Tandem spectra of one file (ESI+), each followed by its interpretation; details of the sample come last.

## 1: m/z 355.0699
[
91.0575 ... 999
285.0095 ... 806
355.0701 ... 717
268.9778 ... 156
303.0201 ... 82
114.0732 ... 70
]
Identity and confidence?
Likely siloxane background ion. RT 451 s.

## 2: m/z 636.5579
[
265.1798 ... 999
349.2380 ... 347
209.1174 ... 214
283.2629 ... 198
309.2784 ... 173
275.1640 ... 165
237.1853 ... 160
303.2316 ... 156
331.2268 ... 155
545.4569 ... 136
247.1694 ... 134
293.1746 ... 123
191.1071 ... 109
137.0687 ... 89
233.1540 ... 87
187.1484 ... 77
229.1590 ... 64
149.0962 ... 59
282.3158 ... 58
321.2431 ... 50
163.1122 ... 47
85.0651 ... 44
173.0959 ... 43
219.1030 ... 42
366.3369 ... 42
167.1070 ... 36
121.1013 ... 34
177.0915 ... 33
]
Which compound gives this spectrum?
C39H74NO5+; most likely C39H70O5 as [M+NH4]+. No structure assigned. A better scan would help confirm this. RT 456 s.
Annotated peaks: m/z 85.0651 C5H9O+; m/z 149.0962 C10H13O+; m/z 163.1122 C11H15O+; m/z 173.0959 C12H13O+; m/z 187.1484 C14H19+; m/z 191.1071 C12H15O2+; m/z 209.1174 C12H17O3+; m/z 219.1030 C13H15O3+; m/z 229.1590 C16H21O+; m/z 233.1540 C15H21O2+; m/z 237.1853 C15H25O2+; m/z 247.1694 C16H23O2+; m/z 265.1798 C16H25O3+; m/z 275.1640 C17H23O3+; m/z 282.3158 C19H40N+; m/z 283.2629 C18H35O2+; m/z 293.1746 C17H25O4+; m/z 303.2316 C20H31O2+; m/z 309.2784 C20H37O2+; m/z 321.2431 C20H33O3+; m/z 331.2268 C21H31O3+; m/z 349.2380 C21H33O4+; m/z 366.3369 C23H44NO2+

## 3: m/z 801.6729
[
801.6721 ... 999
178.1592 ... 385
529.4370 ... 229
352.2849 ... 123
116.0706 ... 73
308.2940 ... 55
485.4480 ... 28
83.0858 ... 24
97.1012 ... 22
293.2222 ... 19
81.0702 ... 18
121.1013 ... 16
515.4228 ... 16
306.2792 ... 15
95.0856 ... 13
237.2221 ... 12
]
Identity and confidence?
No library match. No confident formula. By mass alone: 116.0706 C5H10NO2+, 97.1012 C7H13+, 83.0858 C6H11+. RT 459 s.

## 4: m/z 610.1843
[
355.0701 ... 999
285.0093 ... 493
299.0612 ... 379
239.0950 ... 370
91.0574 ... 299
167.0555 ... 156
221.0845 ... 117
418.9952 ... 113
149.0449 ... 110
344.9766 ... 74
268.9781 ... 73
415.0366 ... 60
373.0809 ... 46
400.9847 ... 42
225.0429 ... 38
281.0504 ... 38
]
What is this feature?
Likely siloxane background ion. RT 450 s.

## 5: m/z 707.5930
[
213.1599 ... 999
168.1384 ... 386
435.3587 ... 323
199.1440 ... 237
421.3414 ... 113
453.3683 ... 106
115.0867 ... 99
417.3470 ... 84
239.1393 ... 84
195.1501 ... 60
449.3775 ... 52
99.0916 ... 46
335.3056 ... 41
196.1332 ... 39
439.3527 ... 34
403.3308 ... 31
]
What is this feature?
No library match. Candidate ion formulas, none certain: C42H79N2O6+ (score 0.29, explains 96%). By mass alone: 115.0867 C5H11N2O+. RT 439 s.

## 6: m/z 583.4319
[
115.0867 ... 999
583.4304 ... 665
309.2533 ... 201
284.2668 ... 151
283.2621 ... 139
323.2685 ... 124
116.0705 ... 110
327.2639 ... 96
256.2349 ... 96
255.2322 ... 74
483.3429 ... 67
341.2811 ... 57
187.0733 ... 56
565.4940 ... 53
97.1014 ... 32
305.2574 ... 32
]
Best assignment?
Best ion formula, uncertain: C35H60NaO5+. Another ion of the same compound would help confirm this. RT 461 s.

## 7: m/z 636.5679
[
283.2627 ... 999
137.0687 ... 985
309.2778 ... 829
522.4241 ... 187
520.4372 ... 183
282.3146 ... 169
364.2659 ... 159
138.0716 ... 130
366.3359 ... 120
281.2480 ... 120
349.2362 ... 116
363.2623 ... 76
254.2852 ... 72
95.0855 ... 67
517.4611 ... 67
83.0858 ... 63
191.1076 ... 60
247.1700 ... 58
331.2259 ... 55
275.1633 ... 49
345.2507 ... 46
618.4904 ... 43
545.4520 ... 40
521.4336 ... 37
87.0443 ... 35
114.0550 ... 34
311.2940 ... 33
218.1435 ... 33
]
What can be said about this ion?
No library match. No confident formula. By mass alone: 95.0855 C7H11+, 83.0858 C6H11+. RT 432 s.

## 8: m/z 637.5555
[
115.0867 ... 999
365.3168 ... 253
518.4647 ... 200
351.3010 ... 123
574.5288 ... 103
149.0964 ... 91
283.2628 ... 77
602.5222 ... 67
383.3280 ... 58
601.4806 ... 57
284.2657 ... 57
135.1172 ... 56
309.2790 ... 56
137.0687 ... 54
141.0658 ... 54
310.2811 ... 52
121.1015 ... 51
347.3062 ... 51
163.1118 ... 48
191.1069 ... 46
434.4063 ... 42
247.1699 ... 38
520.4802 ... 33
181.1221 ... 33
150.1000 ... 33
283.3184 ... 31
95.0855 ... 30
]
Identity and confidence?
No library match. No confident formula. By mass alone: 149.0964 C10H13O+, 141.0658 C6H9N2O2+, 135.1172 C10H15+, 121.1015 C9H13+, 115.0867 C5H11N2O+. RT 438 s.

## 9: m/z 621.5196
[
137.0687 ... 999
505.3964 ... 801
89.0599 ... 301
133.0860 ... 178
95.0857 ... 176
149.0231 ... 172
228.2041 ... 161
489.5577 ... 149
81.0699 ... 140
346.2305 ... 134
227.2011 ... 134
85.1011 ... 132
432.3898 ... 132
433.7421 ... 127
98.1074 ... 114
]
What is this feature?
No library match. No confident formula. By mass alone: 95.0857 C7H11+, 89.0599 C4H9O2+, 85.1011 C6H13+, 81.0699 C6H9+. Possible markers: 89.0599 (polyethylene glycol unit). RT 433 s.

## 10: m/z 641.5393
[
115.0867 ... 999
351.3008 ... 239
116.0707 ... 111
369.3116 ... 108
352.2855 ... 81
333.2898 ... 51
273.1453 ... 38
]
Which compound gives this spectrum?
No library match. No confident formula. By mass alone: 116.0707 C5H10NO2+, 115.0867 C5H11N2O+. RT 458 s.

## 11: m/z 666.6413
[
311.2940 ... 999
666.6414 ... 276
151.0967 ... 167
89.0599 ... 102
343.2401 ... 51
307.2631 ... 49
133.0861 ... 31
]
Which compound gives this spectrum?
Best ion formula, uncertain: C42H84NO4+. RT 444 s.
Annotated peaks: m/z 151.0967 C6H15O4+; m/z 307.2631 C20H35O2+; m/z 311.2940 C20H39O2+; m/z 666.6414 precursor

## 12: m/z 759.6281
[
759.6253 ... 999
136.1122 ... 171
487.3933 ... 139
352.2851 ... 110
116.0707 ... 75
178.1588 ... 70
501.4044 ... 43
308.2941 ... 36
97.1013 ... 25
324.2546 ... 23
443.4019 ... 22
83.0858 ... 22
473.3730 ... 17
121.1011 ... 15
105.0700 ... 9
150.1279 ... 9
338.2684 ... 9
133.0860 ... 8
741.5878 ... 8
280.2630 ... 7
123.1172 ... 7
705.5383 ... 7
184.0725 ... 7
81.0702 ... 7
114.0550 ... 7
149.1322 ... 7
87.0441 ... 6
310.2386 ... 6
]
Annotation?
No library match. No confident formula. By mass alone: 150.1279 C10H16N+, 136.1122 C9H14N+, 121.1011 C9H13+, 116.0707 C5H10NO2+, 105.0700 C8H9+, 97.1013 C7H13+, 83.0858 C6H11+. RT 461 s.

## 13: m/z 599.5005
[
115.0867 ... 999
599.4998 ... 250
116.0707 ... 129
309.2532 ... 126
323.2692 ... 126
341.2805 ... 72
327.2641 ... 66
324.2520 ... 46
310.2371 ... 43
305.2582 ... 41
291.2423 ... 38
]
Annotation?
C34H67N2O6+; most likely C34H66N2O6 as [M+H]+. No structure assigned. Likely class: Carboxylic acids and derivatives. RT 461 s.
Annotated peaks: m/z 115.0867 C5H11N2O+; m/z 116.0707 C5H10NO2+; m/z 305.2582 C19H33N2O+; m/z 309.2532 C18H33N2O2+; m/z 310.2371 C18H32NO3+; m/z 323.2692 C19H35N2O2+; m/z 324.2520 C19H34NO3+; m/z 327.2641 C18H35N2O3+; m/z 341.2805 C19H37N2O3+; m/z 599.4998 precursor

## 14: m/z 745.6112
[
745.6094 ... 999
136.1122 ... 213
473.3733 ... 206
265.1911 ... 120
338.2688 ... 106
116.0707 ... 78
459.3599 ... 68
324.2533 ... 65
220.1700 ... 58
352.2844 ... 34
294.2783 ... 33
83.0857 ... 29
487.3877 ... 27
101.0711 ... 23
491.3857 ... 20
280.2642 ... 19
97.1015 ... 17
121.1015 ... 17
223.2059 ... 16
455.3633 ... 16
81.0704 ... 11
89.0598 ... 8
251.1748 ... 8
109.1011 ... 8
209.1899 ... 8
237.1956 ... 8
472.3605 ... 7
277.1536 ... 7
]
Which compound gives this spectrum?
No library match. Candidate ion formulas, none certain: C45H81N2O6+ (score 0.11, explains 100%). By mass alone: 136.1122 C9H14N+, 121.1015 C9H13+, 116.0707 C5H10NO2+, 101.0711 C4H9N2O+, 97.1015 C7H13+, 83.0857 C6H11+, 81.0704 C6H9+. RT 459 s.

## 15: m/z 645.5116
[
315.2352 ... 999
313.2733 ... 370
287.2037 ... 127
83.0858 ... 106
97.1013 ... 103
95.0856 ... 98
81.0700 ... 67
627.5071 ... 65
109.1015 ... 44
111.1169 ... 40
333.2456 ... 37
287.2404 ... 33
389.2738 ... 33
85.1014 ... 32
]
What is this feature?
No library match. Candidate ion formulas, none certain: C37H73O6S+ (score 0.22, explains 95%). By mass alone: 97.1013 C7H13+, 95.0856 C7H11+, 83.0858 C6H11+, 81.0700 C6H9+. RT 458 s.

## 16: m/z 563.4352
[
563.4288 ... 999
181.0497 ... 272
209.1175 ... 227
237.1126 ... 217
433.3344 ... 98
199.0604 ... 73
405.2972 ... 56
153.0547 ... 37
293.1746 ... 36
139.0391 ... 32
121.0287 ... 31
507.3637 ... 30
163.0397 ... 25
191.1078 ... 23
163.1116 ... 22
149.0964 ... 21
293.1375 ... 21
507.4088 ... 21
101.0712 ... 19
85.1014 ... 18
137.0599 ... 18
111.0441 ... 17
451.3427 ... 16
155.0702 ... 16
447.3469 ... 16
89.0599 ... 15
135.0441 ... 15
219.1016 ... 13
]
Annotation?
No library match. Candidate ion formulas, none certain: C31H63O6S+ (score 0.09, explains 88%). By mass alone: 149.0964 C10H13O+, 139.0391 C7H7O3+, 101.0712 C4H9N2O+, 89.0599 C4H9O2+, 85.1014 C6H13+. RT 445 s.

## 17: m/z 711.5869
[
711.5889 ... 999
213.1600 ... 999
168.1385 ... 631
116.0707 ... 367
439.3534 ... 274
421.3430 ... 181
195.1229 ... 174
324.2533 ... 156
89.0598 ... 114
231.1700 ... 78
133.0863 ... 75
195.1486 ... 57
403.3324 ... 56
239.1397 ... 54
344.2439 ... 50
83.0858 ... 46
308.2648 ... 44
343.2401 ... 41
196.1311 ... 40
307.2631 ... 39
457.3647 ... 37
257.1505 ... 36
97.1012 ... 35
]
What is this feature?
Best ion formula, uncertain: C41H79N2O7+. RT 435 s.
Annotated peaks: m/z 83.0858 C6H11+; m/z 116.0707 C5H10NO2+; m/z 168.1385 C10H18NO+; m/z 195.1229 C8H19O5+; m/z 195.1486 C11H19N2O+; m/z 213.1600 C11H21N2O2+; m/z 231.1700 C11H23N2O3+; m/z 239.1397 C12H19N2O3+; m/z 324.2533 C19H34NO3+; m/z 343.2401 C21H31N2O2+; m/z 344.2439 C18H34NO5+; m/z 421.3430 C25H45N2O3+; m/z 439.3534 C25H47N2O4+; m/z 711.5889 precursor

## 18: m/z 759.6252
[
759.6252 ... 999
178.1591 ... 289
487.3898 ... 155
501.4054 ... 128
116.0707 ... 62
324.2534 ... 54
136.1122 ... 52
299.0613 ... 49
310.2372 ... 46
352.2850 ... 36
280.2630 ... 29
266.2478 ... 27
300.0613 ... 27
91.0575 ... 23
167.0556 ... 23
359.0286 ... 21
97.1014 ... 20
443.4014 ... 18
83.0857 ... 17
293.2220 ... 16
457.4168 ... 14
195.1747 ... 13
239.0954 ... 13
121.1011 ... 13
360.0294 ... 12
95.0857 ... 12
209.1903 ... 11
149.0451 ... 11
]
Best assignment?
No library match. Candidate ion formulas, none certain: C46H83N2O6+ (score 0.47, explains 93%). By mass alone: 136.1122 C9H14N+, 116.0707 C5H10NO2+, 97.1014 C7H13+, 83.0857 C6H11+. RT 434 s.

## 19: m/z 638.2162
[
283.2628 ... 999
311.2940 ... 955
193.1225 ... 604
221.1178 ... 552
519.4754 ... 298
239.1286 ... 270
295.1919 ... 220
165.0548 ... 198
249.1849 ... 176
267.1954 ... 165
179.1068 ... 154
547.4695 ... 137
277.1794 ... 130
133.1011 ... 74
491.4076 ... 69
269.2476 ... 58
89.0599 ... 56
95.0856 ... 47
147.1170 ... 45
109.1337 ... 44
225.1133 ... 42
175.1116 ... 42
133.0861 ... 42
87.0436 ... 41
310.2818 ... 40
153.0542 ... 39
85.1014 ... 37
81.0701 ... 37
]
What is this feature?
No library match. Candidate ion formulas, none certain: C22H40NO20+ (score 0.10, explains 85%). By mass alone: 133.1011 C10H13+, 89.0599 C4H9O2+. RT 450 s.

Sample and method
Species: Amycolatopsis
Mass spectrometer: Q-Exactive
Study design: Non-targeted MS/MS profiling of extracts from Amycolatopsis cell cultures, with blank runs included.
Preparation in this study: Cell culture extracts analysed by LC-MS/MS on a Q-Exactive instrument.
Method: Q-Exactive LC-MS/MS
Material: cell culture extract
Dataset: Amycolatopsis Extracts
Tags: Amycolatopsis, LC-MS/MS, extracts
Accession: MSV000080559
